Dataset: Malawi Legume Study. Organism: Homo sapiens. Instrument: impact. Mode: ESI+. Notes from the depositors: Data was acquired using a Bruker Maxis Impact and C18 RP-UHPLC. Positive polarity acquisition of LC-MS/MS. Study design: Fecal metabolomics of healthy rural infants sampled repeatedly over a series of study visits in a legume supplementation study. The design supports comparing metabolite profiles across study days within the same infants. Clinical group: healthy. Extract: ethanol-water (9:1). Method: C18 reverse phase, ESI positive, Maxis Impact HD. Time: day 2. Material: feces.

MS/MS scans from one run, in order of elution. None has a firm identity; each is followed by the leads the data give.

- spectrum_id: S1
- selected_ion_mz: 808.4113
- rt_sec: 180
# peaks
126.0495;0.13
138.0561;0.19 = C7H8NO2+
168.0647;0.14 = C8H10NO3+
186.0726;0.16
204.0852;0.41 = C8H14NO5+
205.0866;0.11
366.1417;1.00 = C14H24NO10+
468.8358;0.11
528.1943;0.12 = C20H34NO15+
545.2845;0.15
545.3021;0.13
726.5057;0.11
726.8869;0.14
727.3957;0.13 = C37H59O14+ (loss of C4H3NO)
ID: Tentative composition C41H62NO15+.

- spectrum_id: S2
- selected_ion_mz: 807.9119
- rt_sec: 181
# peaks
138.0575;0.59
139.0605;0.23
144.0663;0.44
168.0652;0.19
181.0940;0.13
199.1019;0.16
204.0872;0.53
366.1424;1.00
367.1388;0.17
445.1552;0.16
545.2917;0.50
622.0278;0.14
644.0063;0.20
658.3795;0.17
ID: Low-mass fragments fit 144.0663 C6H10NO3+.

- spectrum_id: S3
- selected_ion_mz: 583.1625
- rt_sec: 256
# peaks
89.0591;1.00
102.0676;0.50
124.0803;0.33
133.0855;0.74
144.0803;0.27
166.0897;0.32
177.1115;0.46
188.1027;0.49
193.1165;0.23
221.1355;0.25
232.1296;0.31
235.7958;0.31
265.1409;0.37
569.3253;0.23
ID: Low-mass fragments fit 89.0591 C4H9O2+. Possible markers: 89.0591 (polyethylene glycol unit).
